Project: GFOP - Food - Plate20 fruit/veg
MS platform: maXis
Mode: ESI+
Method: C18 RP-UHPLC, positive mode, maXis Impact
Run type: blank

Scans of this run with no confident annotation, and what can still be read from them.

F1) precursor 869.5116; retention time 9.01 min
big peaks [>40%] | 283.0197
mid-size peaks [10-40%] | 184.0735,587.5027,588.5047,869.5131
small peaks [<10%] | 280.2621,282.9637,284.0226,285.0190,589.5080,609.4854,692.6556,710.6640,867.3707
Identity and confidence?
Probably PI 35:3, C44H79O13P, as [M+Na]+.
Assigned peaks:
- m/z 869.5131 precursor
- m/z 184.0735 C9H12O4+•

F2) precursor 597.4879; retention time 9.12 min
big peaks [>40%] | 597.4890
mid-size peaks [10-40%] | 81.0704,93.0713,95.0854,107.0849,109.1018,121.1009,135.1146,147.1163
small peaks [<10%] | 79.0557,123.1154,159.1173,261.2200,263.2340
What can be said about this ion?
Best ion formula, uncertain: C39H65O4+.
Assigned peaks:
- m/z 597.4890 precursor
- m/z 159.1173 C12H15+
- m/z 147.1163 C11H15+
- m/z 109.1018 C8H13+
- m/z 107.0849 C8H11+
- m/z 95.0854 C7H11+
- m/z 81.0704 C6H9+

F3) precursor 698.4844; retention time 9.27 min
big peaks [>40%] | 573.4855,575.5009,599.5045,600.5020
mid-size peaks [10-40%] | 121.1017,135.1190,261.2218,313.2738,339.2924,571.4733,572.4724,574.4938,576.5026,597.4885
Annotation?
No annotation.

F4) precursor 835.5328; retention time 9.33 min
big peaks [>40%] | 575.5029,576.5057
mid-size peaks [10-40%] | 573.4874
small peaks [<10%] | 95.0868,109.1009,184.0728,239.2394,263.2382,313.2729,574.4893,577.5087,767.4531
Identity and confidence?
A weak lead: PI 34:2, C43H79O13P, [M+H]+.
Assigned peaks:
- m/z 575.5029 C37H67O4+
- m/z 263.2382 C18H31O+

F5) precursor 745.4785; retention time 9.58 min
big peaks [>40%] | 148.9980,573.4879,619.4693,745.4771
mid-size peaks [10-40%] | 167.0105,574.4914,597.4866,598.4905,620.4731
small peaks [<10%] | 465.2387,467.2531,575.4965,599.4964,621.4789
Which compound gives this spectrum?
Ion C41H71NaO8P+, likely [M+Na]+ of C41H71O8P; structure open.
Candidates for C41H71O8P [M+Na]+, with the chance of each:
- CCC=CCC=CCC=CCCCCCCCC(=O)OC(COC(=O)CCCCCCCC=CCC=CCCCCC)COP(=O)(O)OCC 0.30
- CCC=CCC=CCC=CCCCCCCCCCC(=O)OC(COC(=O)CCCCCCCC=CCC=CCCC)COP(=O)(O)OCC 0.03
- not listed 0.67

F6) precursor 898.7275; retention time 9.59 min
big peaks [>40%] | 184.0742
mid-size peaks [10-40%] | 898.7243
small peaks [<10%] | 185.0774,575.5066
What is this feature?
Ion C52H101NO8P+, likely [M+H]+ of C52H100NO8P; structure open. Class: Glycerophospholipids.
Assigned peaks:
- m/z 898.7243 precursor
- m/z 184.0742 C5H15NO4P+

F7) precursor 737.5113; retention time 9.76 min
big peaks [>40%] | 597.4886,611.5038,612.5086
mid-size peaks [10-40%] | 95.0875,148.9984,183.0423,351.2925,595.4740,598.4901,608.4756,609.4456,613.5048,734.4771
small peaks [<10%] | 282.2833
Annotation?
Ion C42H74O8P+, likely [M+H]+ of C42H73O8P; structure open. Class: Glycerophospholipids.
Assigned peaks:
- m/z 612.5086 C40H68O4+•
- m/z 595.4740 C39H63O4+
- m/z 183.0423 C5H12O5P+
Candidates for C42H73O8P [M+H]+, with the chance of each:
- CCC=CCC=CCC=CCCCCCCCC(=O)OC(COC(=O)CCCCCCCC=CCC=CCCCCCC)COP(=O)(O)OCC 0.30
- CCC=CCC=CCC=CCCCCCCCCCC(=O)OC(COC(=O)CCCCCCCC=CCC=CCCCC)COP(=O)(O)OCC 0.04
- not listed 0.66

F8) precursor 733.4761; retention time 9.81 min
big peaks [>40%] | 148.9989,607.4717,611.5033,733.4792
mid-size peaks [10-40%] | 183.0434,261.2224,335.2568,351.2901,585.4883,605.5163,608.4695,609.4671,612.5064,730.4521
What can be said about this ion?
Unknown.

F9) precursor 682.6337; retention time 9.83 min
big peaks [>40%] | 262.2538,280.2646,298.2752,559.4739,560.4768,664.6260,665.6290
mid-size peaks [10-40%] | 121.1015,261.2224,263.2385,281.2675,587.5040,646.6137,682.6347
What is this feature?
Composition C42H84NO5+; not identified further. Class: Sphingolipids.
Assigned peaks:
- m/z 682.6347 precursor
- m/z 664.6260 C42H82NO4+
- m/z 646.6137 C42H80NO3+
- m/z 298.2752 C18H36NO2+
- m/z 280.2646 C18H34NO+
- m/z 263.2385 C18H31O+
- m/z 262.2538 C18H32N+

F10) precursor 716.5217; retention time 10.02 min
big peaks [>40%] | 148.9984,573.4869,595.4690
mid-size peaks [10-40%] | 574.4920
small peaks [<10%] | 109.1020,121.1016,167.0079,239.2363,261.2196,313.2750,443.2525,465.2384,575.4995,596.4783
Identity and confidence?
Best ion formula, uncertain: C39H75NO8P+.
Assigned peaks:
- m/z 596.4783 C35H67NO4P+
- m/z 595.4690 C32H68O7P+
- m/z 575.4995 C37H67O4+
- m/z 313.2750 C19H37O3+
- m/z 239.2363 C16H31O+

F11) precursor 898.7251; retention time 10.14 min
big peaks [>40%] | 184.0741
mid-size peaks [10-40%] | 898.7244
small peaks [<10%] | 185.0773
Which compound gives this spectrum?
Probably PC 44:2, C52H100NO8P, as [M+H]+.
Assigned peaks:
- m/z 898.7244 precursor
- m/z 184.0741 C5H15NO4P+

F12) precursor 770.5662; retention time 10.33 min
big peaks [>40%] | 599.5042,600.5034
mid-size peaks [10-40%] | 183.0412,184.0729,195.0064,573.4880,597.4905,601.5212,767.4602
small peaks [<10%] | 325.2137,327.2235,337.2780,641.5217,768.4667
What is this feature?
Best ion formula, uncertain: C43H81NO8P+.
Assigned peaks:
- m/z 601.5212 C39H69O4+
- m/z 599.5042 C39H67O4+
- m/z 184.0729 C5H15NO4P+
- m/z 183.0412 C5H12O5P+

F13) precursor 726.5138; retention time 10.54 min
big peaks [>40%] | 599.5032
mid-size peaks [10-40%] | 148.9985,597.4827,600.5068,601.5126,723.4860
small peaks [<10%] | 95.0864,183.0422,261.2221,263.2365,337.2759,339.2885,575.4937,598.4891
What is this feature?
Best ion formula, uncertain: C41H74O8P+. What was isolated is the M+1 isotope of that ion.

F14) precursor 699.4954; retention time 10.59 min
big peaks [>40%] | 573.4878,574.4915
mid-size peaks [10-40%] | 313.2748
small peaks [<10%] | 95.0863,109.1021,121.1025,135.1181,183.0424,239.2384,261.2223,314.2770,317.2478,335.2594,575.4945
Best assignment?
[M+H]+ of C39H71O8P; a weak lead is CCC=CCC=CCC=CCCCCCCCC(=O)OC(COC(=O)CCCCCCCCCCCCCCC)COP(=O)(O)OCC or something close to it. Class: Glycerophospholipids.
Assigned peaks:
- m/z 335.2594 C21H35O3+
- m/z 313.2748 C19H37O3+
- m/z 239.2384 C16H31O+
- m/z 183.0424 C5H12O5P+
Candidates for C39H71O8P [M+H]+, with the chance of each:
- CCC=CCC=CCC=CCCCCCCCC(=O)OC(COC(=O)CCCCCCCCCCCCCCC)COP(=O)(O)OCC 0.68
- CCC=CCC=CCC=CCCCCCCCC(=O)OCC(COP(=O)(O)OCC)OC(=O)CCCCCCCCCCCCCCC (in silico) 0.04
- not listed 0.28

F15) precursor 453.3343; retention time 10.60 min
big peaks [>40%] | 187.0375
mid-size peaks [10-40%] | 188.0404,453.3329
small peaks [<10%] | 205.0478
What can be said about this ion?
Best ion formula, uncertain: C28H46NaO3+.
Candidates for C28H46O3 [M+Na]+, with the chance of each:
- Cc1c(O)cc2c(c1C=O)OC(C)(CCCC(C)CCCC(C)CCCC(C)C)CC2 0.11
- Cc1cc(O)c(C=O)c2c1OC(C)(CCCC(C)CCCC(C)CCCC(C)C)CC2 0.10
- CC(=O)c1c(O)ccc2c1OC(C)(CCCC(C)CCCC(C)CCCC(C)C)CC2 0.06
- CC(=O)c1cc2c(cc1O)OC(C)(CCCC(C)CCCC(C)CCCC(C)C)CC2 0.04
- not listed 0.69

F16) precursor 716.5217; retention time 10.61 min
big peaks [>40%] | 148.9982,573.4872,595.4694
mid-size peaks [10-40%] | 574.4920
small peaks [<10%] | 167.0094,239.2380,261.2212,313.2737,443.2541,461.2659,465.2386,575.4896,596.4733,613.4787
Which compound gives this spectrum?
Best ion formula, uncertain: C39H75NO8P+.
Assigned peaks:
- m/z 595.4694 C32H68O7P+
- m/z 443.2541 C23H40O6P+
- m/z 239.2380 C16H31O+
- m/z 167.0094 C4H8O5P+
Candidates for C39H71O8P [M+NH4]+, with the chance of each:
- CCC=CCC=CCC=CCCCCCCCC(=O)OC(COC(=O)CCCCCCCCCCCCCCC)COP(=O)(O)OCC 0.30
- not listed 0.70

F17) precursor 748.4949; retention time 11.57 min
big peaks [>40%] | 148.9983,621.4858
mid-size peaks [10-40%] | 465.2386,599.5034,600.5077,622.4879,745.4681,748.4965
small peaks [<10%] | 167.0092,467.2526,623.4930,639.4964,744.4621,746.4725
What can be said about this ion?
Ion C41H73NaO8P+, likely [M+Na]+ of C41H73O8P; structure open. What was isolated is the M+1 isotope of that ion.

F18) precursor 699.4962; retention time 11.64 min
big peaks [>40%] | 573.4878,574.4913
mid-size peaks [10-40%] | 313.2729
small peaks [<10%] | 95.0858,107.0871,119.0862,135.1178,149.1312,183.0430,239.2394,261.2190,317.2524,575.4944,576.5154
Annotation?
[M+H]+ of C39H71O8P; a weak lead is CCC=CCC=CCC=CCCCCCCCC(=O)OC(COC(=O)CCCCCCCCCCCCCCC)COP(=O)(O)OCC or something close to it. Class: Glycerophospholipids.
Assigned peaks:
- m/z 313.2729 C19H37O3+
- m/z 135.1178 C10H15+
Candidates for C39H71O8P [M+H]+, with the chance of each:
- CCC=CCC=CCC=CCCCCCCCC(=O)OC(COC(=O)CCCCCCCCCCCCCCC)COP(=O)(O)OCC 0.68
- CCC=CCC=CCC=CCCCCCCCC(=O)OCC(COP(=O)(O)OCC)OC(=O)CCCCCCCCCCCCCCC (in silico) 0.04
- not listed 0.28

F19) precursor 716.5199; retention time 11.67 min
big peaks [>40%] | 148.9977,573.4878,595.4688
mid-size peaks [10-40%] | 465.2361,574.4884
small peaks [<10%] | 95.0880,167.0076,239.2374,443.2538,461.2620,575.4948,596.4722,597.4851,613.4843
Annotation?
Best ion formula, uncertain: C39H75NO8P+.
Assigned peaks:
- m/z 597.4851 C32H70O7P+
- m/z 595.4688 C32H68O7P+
- m/z 443.2538 C23H40O6P+
- m/z 239.2374 C16H31O+
Candidates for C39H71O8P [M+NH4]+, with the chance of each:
- CCC=CCC=CCC=CCCCCCCCC(=O)OC(COC(=O)CCCCCCCCCCCCCCC)COP(=O)(O)OCC 0.30
- not listed 0.70

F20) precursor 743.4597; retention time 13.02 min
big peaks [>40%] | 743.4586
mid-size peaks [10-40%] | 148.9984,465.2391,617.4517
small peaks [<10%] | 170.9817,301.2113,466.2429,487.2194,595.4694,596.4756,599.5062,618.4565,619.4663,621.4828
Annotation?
[M+Na]+ of C41H69O8P; a weak lead is CCC=CCC=CCC=CCCCCCCCC(=O)OCC(COP(=O)(O)OCC)OC(=O)CCCCCCCC=CCC=CCC=CCC or something close to it. Class: Glycerophospholipids.
Assigned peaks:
- m/z 743.4586 precursor
- m/z 621.4828 C39H66NaO4+
- m/z 619.4663 C39H64NaO4+
- m/z 599.5062 C39H67O4+
- m/z 487.2194 C25H37NaO6P+
- m/z 170.9817 C4H5NaO4P+
Candidates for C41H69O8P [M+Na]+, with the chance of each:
- CCC=CCC=CCC=CCCCCCCCC(=O)OCC(COP(=O)(O)OCC)OC(=O)CCCCCCCC=CCC=CCC=CCC 0.50
- CCC=CCC=CCC=CCCCCCCCCCC(=O)OC(COC(=O)CCCCCC=CCC=CCC=CCC)COP(=O)(O)OCC 0.11
- not listed 0.39

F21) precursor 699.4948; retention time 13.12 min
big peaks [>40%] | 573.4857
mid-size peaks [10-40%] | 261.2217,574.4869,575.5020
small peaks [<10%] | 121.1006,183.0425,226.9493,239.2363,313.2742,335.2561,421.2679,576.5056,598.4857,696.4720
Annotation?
[M+H]+ of C39H71O8P; a weak lead is CCC=CCC=CCC=CCCCCCCCC(=O)OC(COC(=O)CCCCCCCCCCCCCCC)COP(=O)(O)OCC or something close to it. Class: Glycerophospholipids.
Assigned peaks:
- m/z 575.5020 C37H67O4+
- m/z 335.2561 C21H35O3+
- m/z 313.2742 C19H37O3+
- m/z 239.2363 C16H31O+
- m/z 183.0425 C5H12O5P+
Candidates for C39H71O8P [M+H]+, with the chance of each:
- CCC=CCC=CCC=CCCCCCCCC(=O)OC(COC(=O)CCCCCCCCCCCCCCC)COP(=O)(O)OCC 0.66
- CCC=CCC=CCC=CCCCCCCCC(=O)OCC(COP(=O)(O)OCC)OC(=O)CCCCCCCCCCCCCCC (in silico) 0.04
- not listed 0.30
